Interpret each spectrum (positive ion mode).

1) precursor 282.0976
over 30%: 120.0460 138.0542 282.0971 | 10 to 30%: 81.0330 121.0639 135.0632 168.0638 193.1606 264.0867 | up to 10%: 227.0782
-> Ion formula probably C13H16NO6+. A better scan would help confirm this. It comes off at 121 s.

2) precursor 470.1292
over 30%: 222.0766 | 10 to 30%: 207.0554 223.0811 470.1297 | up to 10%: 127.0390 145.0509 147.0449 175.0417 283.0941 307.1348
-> Ion formula probably C20H24NO12+. It comes off at 125 s.
Assigned peaks: 222.0766: C11H12NO4+; 470.1297: precursor

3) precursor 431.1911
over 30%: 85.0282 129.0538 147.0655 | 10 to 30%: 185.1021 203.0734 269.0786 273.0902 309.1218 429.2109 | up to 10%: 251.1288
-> Ion formula probably C20H31O10+. Another ion of the same compound would help confirm this. It comes off at 130 s.
Assigned peaks: 85.0282: C4H5O2+; 147.0655: C6H11O4+; 251.1288: C14H19O4+ loss of C6H12O6

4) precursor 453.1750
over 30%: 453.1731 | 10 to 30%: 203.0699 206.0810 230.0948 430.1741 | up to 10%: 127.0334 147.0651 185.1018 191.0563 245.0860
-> Ion formula probably C20H30NaO10+. Another ion of the same compound would help confirm this. It comes off at 130 s.

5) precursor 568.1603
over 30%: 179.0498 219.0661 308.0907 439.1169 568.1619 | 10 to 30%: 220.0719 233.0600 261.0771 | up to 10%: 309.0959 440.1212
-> Likely formula C24H29N3O11S ([M+H]+, ion C24H30N3O11S+). Likely class: Carboxylic acids and derivatives. It comes off at 127 s.
Ranked candidates for C24H29N3O11S [M+H]+: COc1cc2oc(=O)ccc2cc1C(SCC(NC(=O)CCC(N)C(=O)O)C(=O)NCC(=O)O)C(O)C(C)=O 10%; CC1(C)Oc2cc(O)c3ccc(=O)oc3c2C(SCC(NC(=O)CCC(N)C(=O)O)C(=O)NCC(=O)O)C1O (in silico) 9%; CC1(C)Oc2c(O)cc3ccc(=O)oc3c2C(SCC(NC(=O)CCC(N)C(=O)O)C(=O)NCC(=O)O)C1O (in silico) 3%; not listed 78%
Assigned peaks: 219.0661: C12H11O4+; 261.0771: C14H13O5+; 308.0907: C10H18N3O6S+; 439.1169: C19H23N2O8S+ loss of C5H7NO3; 568.1619: precursor

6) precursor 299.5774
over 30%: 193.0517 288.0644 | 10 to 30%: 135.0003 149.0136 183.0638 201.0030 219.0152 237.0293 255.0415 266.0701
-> No formula scored well. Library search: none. It comes off at 123 s.

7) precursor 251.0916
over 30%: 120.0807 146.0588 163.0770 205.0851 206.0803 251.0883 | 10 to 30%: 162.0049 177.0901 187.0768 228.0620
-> Losses from the precursor: CH2O2 to 205.0851, C2H2O3 to 177.0901. Small ions: 120.0807 C8H10N+. No formula scored well. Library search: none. It comes off at 124 s.

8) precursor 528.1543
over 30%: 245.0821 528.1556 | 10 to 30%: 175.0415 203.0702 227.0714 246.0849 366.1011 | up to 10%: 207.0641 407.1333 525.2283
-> Likely formula C23H29NO11S ([M+H]+, ion C23H30NO11S+). It comes off at 128 s.
Ranked candidates for C23H29NO11S [M+H]+: CC1(C)Oc2ccc3ccc(=O)oc3c2C(SCC(N)C(=O)O)C1OC1OC(CO)C(O)C(O)C1O (in silico) 16%; not listed 84%
Assigned peaks: 203.0702: C12H11O3+; 227.0714: C14H11O3+; 245.0821: C14H13O4+; 366.1011: C17H20NO6S+ loss of C6H10O5; 407.1333: C20H23O9+ loss of C3H7NO2S; 528.1556: precursor

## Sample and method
Sample origin: Citrus sinensis
Mass spectrometer: maXis 4G
Preparation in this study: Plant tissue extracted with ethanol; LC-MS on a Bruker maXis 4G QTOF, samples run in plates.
Sample metadata: genotype: rootstock: Swingle; hlb disease rating: 3; material: Roots; strain: Hamlin
Title: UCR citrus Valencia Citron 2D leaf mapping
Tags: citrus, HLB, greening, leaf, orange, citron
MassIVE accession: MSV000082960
